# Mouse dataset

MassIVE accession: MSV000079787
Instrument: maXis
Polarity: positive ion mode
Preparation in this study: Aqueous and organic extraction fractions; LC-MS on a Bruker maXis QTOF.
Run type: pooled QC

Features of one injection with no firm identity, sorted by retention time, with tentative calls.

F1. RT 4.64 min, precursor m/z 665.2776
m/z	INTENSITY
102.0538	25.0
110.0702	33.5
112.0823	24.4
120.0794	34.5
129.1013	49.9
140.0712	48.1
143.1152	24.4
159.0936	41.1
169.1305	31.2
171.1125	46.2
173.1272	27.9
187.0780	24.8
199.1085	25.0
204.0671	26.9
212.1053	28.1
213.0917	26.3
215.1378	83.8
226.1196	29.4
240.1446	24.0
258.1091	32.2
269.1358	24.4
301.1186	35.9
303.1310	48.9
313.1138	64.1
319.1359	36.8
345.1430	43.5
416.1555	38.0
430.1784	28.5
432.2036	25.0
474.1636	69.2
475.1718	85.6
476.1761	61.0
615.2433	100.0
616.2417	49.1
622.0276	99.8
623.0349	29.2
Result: Ion C34H41N4O10+, likely [M+H]+ of C34H40N4O10; structure open. A better scan would help confirm this. (p = 0.86).
Peak formulas, by exact mass: 102.0538 = C4H8NO2+; 110.0702 = C5H8N3+; 120.0794 = C8H10N+; 129.1013 = C6H13N2O+; 171.1125 = C8H15N2O2+; 173.1272 = C8H17N2O2+; 199.1085 = C12H13N3+•; 204.0671 = C14H8N2+•; 212.1053 = C14H14NO+; 215.1378 = C10H19N2O3+; 240.1446 = C9H22NO6+; 301.1186 = C16H17N2O4+; 303.1310 = C16H19N2O4+; 313.1138 = C12H17N4O6+; 345.1430 = C18H21N2O5+; 430.1784 = C18H28N3O9+; 432.2036 = C26H28N2O4+•; 474.1636 = C26H24N3O6+; 476.1761 = C23H28N2O9+•; 615.2433 = C33H35N4O8+ loss of CH6O2

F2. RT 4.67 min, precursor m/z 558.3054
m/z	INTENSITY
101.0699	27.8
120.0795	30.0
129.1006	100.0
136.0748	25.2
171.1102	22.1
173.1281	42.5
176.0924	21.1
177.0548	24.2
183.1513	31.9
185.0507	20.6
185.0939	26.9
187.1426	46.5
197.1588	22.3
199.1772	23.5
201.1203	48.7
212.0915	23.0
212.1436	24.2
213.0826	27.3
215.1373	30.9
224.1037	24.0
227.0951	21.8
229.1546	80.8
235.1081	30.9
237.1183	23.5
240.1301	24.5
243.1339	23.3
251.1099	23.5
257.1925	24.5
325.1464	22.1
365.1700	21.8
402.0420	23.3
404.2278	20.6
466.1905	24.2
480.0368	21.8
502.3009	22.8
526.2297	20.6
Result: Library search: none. No confident formula. By mass alone: 120.0795 C8H10N+, 101.0699 C4H9N2O+.

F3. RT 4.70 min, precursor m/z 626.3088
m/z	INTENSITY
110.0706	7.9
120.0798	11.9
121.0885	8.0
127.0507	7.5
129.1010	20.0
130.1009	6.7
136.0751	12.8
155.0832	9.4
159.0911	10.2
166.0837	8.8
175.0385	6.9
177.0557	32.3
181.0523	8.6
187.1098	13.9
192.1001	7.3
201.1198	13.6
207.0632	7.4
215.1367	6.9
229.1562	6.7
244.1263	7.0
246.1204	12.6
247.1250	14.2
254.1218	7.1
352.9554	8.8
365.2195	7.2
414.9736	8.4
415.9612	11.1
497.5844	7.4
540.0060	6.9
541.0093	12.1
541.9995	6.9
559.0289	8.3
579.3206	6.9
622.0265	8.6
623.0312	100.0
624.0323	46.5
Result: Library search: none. No confident formula. By mass alone: 159.0911 C10H11N2+, 120.0798 C8H10N+, 110.0706 C5H8N3+.

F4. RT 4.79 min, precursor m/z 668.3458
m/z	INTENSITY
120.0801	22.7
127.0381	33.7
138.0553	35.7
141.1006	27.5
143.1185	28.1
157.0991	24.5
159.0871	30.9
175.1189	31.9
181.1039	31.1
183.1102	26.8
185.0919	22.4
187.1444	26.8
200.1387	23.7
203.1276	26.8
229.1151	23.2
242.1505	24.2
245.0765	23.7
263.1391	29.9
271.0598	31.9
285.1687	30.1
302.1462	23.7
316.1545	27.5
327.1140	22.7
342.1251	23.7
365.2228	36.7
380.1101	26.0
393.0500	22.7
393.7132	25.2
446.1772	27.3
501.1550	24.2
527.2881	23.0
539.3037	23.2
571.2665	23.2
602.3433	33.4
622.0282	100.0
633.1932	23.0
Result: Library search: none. No confident formula. Losses from the precursor: C5H7NO3 to 539.3037. By mass alone: 138.0553 C7H8NO2+, 120.0801 C8H10N+.

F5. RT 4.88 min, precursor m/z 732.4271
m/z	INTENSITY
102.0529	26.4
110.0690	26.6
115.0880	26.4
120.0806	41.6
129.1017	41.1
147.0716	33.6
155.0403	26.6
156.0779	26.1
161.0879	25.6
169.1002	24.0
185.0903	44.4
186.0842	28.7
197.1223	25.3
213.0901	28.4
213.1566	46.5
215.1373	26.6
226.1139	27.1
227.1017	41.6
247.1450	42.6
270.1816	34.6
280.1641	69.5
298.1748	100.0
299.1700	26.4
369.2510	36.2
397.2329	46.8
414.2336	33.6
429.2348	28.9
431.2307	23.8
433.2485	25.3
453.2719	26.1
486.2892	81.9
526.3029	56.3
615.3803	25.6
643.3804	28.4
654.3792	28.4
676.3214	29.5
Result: Ion C36H58N7O9+, likely [M+H]+ of C36H57N7O9; structure open. A better scan would help confirm this. (p = 0.72).
Peak formulas, by exact mass: 120.0806 = C8H10N+; 129.1017 = C6H13N2O+; 169.1002 = C13H13+; 213.0901 = C14H13O2+; 215.1373 = C10H19N2O3+; 226.1139 = C5H16N5O5+; 280.1641 = C14H22N3O3+; 369.2510 = C23H33N2O2+; 414.2336 = C18H32N5O6+; 433.2485 = C27H33N2O3+; 453.2719 = C27H37N2O4+; 643.3804 = C33H51N6O7+ loss of C3H7NO2; 654.3792 = C30H52N7O9+ loss of C6H6

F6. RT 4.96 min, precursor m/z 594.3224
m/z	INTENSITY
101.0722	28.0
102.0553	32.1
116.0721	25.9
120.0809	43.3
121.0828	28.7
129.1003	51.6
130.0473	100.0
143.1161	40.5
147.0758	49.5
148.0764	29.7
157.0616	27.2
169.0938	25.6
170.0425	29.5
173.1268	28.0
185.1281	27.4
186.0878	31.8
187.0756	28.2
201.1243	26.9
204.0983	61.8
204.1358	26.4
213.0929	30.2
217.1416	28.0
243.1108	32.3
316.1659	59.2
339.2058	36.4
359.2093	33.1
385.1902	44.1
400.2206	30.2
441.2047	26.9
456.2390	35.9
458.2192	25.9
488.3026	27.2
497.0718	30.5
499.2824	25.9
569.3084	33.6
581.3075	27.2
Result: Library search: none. No confident formula. By mass alone: 147.0758 C5H11N2O3+, 120.0809 C8H10N+, 102.0553 C4H8NO2+.

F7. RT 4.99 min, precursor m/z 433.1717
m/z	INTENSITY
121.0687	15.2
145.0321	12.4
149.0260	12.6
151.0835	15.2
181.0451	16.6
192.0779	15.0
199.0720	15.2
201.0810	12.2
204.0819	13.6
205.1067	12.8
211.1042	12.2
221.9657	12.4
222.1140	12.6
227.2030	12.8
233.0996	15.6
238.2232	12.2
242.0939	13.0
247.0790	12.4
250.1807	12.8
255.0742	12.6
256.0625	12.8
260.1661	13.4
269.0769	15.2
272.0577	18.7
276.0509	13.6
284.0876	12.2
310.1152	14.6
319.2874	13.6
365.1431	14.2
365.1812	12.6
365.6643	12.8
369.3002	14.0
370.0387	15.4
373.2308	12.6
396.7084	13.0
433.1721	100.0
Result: Ion formula C23H26N2NaO5+; adduct and structure open. Another ion of the same compound would help confirm this.

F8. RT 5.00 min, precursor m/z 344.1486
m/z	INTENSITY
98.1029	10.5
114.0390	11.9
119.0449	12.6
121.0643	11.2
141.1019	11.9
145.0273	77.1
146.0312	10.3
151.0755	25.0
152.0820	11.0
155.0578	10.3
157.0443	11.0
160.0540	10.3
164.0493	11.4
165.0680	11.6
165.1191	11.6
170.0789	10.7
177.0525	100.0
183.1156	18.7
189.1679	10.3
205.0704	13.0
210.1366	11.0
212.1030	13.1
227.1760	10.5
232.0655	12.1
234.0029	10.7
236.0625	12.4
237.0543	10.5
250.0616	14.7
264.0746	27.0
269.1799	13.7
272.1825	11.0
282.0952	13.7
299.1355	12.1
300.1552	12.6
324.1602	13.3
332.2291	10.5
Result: Ion formula C19H22NO5+; adduct and structure open. Some main peaks are unassigned, so the spectrum may be mixed.

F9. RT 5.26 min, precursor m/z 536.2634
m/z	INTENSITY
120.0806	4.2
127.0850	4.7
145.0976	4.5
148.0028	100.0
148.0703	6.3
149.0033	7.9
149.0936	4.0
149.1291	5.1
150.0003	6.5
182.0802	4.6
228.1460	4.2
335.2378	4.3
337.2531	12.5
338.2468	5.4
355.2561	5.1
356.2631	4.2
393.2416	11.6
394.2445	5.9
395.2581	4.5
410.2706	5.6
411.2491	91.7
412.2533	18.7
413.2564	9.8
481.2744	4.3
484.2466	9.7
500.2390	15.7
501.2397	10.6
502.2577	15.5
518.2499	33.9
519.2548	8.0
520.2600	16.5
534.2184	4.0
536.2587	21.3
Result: Tentatively CC(CCC(=O)NCCS(=O)(=O)O)C1CCC2C3C(O)CC4CC(O)CCC4(C)C3CC(=O)C12C or a related isomer (C26H43NO7S, [M+Na]+). Likely class: Steroids and steroid derivatives. (p = 0.58).
Peak formulas, by exact mass: 120.0806 = C8H10N+; 149.0936 = C8H14NaO+; 182.0802 = C9H12NO3+; 393.2416 = C21H38NaO3S+; 411.2491 = C24H36NaO4+; 518.2499 = C26H41NNaO6S+ loss of H2O; 536.2587 = C26H43NNaO7S+ (precursor)

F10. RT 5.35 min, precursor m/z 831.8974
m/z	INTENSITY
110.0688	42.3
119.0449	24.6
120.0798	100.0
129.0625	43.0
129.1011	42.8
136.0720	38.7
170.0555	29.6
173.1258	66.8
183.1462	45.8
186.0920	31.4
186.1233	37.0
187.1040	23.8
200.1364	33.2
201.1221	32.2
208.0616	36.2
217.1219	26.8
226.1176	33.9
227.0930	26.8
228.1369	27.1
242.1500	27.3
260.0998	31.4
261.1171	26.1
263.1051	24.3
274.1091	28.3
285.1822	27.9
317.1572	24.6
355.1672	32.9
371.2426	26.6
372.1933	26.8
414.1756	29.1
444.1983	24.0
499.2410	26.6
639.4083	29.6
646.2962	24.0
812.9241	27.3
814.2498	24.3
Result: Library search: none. No confident formula. By mass alone: 120.0798 C8H10N+.

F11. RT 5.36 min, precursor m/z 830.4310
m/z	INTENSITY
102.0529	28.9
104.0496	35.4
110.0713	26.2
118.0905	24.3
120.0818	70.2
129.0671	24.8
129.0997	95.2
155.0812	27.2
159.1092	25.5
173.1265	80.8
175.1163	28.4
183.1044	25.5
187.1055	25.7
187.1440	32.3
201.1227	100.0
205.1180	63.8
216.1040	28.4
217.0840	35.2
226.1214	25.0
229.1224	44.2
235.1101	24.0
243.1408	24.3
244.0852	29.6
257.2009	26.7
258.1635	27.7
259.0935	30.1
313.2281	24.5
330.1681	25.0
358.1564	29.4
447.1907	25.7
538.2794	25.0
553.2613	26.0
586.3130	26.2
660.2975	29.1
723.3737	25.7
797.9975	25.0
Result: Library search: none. No confident formula. By mass alone: 104.0496 C7H6N+.

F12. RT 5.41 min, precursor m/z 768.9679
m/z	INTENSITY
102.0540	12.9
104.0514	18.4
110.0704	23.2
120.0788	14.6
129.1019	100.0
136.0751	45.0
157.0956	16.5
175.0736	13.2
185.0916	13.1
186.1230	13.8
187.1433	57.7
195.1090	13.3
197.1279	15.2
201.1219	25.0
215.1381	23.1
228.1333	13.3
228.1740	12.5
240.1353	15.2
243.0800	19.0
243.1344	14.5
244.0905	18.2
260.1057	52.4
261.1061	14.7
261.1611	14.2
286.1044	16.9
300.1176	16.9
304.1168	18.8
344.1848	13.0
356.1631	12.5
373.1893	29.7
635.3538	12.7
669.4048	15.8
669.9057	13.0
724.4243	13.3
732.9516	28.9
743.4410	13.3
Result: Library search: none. No confident formula. By mass alone: 110.0704 C5H8N3+, 102.0540 C4H8NO2+.

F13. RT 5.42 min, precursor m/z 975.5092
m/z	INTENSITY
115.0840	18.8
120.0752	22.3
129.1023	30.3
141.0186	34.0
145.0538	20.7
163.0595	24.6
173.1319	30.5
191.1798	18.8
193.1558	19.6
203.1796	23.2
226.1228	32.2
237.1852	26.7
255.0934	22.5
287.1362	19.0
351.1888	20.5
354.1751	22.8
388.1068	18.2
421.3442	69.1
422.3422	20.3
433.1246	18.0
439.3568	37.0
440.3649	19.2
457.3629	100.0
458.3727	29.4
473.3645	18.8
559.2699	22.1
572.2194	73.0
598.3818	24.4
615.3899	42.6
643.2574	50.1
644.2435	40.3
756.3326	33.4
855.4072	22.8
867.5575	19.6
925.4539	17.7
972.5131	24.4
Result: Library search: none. No confident formula. By mass alone: 173.1319 C13H17+, 141.0186 C6H5O4+, 129.1023 C6H13N2O+.

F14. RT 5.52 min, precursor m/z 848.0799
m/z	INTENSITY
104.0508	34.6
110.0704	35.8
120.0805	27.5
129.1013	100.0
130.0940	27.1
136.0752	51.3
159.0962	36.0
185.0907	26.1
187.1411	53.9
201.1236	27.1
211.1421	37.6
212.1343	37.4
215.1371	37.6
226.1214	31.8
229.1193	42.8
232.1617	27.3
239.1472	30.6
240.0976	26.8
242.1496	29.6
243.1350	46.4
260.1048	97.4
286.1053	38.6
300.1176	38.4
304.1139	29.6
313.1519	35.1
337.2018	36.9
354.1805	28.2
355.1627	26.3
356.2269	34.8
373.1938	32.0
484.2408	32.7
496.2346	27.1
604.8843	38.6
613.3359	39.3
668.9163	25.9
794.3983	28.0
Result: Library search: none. No confident formula. By mass alone: 120.0805 C8H10N+, 110.0704 C5H8N3+.

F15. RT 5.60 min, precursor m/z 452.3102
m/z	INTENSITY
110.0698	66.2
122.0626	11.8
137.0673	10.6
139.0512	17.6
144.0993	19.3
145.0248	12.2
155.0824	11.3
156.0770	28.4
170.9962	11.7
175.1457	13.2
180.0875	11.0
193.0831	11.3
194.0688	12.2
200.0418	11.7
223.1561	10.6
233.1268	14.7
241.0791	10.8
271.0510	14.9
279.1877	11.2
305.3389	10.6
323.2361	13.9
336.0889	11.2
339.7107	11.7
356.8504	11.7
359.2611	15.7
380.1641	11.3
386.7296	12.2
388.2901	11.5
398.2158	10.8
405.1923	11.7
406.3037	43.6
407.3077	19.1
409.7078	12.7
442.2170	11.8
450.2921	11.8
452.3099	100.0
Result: Ion formula C24H42N3O5+; adduct and structure open. A better scan would help confirm this.

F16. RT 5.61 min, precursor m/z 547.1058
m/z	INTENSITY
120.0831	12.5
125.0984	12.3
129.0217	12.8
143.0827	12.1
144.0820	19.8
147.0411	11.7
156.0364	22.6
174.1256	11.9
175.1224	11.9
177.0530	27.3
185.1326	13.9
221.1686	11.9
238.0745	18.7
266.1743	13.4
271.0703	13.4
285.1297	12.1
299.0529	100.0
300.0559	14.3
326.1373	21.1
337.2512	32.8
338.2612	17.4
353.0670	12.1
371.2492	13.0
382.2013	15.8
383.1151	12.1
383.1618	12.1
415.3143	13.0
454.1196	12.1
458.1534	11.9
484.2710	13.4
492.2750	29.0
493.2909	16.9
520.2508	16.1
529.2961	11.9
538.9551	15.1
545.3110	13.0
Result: Best ion formula, uncertain: C23H24NaO14+. Some main peaks are unassigned, so the spectrum may be mixed.
